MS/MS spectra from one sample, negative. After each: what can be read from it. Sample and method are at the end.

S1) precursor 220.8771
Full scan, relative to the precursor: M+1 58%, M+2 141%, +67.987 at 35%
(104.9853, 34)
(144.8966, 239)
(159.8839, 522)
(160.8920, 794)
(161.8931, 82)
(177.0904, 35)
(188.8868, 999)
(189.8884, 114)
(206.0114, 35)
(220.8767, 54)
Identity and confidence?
Likely inorganic or metal-containing ion. Estimated probability 0.80. Retention time: 1598 s. Collision energy 21.5.

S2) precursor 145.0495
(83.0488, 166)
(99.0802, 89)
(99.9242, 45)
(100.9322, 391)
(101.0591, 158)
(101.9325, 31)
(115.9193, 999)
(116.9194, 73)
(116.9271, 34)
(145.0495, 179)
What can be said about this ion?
Likely inorganic or metal-containing ion. Estimated probability 0.80. The spectrum may be mixed. Retention time: 1598 s. Collision energy 21.5.

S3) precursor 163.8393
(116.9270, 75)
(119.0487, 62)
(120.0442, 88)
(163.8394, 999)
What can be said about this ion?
Likely inorganic or metal-containing ion. This scan alone may not settle the call. Estimated probability 0.78. Retention time: 1600 s. Collision energy 21.5.

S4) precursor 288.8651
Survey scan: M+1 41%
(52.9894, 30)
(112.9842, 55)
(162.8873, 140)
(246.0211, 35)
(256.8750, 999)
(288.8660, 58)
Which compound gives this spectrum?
Likely inorganic or metal-containing ion. This scan alone may not settle the call. Estimated probability 0.78. Retention time: 1597 s. Collision energy 21.5.

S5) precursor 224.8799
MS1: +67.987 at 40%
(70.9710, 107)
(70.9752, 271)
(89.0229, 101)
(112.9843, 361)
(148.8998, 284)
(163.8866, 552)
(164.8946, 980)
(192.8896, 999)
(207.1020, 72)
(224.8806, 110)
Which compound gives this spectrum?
Likely inorganic or metal-containing ion. Estimated probability 0.80. Retention time: 1600 s. Collision energy 21.5.

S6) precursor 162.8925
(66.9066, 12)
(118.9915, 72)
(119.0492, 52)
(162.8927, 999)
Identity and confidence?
Likely inorganic or metal-containing ion. This scan alone may not settle the call. Estimated probability 0.78. The spectrum may be mixed. Retention time: 1600 s. Collision energy 21.5.

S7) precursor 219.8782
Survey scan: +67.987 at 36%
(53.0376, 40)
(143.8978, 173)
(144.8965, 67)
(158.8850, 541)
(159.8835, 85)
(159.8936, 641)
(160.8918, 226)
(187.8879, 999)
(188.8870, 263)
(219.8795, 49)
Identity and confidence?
Likely inorganic or metal-containing ion. Estimated probability 0.80. Retention time: 1598 s. Collision energy 21.5.

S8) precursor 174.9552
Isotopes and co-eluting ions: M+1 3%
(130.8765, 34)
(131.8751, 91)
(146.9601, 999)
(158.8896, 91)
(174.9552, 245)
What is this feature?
Likely inorganic or metal-containing ion. Estimated probability 0.80. Retention time: 1598 s. Collision energy 21.5.

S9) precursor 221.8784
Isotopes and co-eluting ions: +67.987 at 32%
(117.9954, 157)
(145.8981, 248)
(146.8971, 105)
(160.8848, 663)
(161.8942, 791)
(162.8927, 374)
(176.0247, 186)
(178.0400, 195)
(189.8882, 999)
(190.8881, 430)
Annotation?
Likely inorganic or metal-containing ion. Estimated probability 0.80. Retention time: 1598 s. Collision energy 21.5.

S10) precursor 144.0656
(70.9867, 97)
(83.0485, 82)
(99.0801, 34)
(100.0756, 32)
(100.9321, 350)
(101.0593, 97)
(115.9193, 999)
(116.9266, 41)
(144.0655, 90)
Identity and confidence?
Likely inorganic or metal-containing ion. Estimated probability 0.80. Retention time: 1598 s. Collision energy 21.5.

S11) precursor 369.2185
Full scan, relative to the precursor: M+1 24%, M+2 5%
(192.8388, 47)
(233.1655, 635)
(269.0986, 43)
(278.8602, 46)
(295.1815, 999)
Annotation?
Ion formula probably C22H29N2O3-. Estimated probability 0.53. Retention time: 1598 s. Collision energy 21.5.
Annotated peaks: 295.1815: C19H23N2O- (loss of C3H6O2); 233.1655: C14H21N2O- (loss of C8H8O2)

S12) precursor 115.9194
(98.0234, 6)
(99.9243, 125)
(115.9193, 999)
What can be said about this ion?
Likely inorganic or metal-containing ion. Estimated probability 0.80. Retention time: 1597 s. Collision energy 21.5.

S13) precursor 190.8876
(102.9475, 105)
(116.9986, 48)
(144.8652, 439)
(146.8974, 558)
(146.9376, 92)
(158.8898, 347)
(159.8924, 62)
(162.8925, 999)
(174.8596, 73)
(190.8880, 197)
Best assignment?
Likely inorganic or metal-containing ion. Estimated probability 0.80. The spectrum may be mixed. Retention time: 1598 s. Collision energy 21.5.

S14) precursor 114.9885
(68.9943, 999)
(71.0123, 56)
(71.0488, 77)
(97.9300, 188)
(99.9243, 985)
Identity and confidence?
Likely inorganic or metal-containing ion. This scan alone may not settle the call. Estimated probability 0.78. The spectrum may be mixed. Retention time: 1597 s. Collision energy 21.5.

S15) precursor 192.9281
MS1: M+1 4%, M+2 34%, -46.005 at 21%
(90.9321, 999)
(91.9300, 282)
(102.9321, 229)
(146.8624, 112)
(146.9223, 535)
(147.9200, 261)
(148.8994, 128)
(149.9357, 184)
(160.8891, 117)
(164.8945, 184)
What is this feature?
Likely inorganic or metal-containing ion. Estimated probability 0.80. Retention time: 1599 s. Collision energy 21.5.

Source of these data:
Source: Solanum lycopersicum
Instrument: Thermo Q Exactive Plus Orbitrap
Sample metadata: strain: Moneymaker; treatment: hypoxia (48 h waterlogging); material: roots; method: C30 reversed phase, negative mode; extract: isopropanol/chloroform/methanol lipid extraction
Project: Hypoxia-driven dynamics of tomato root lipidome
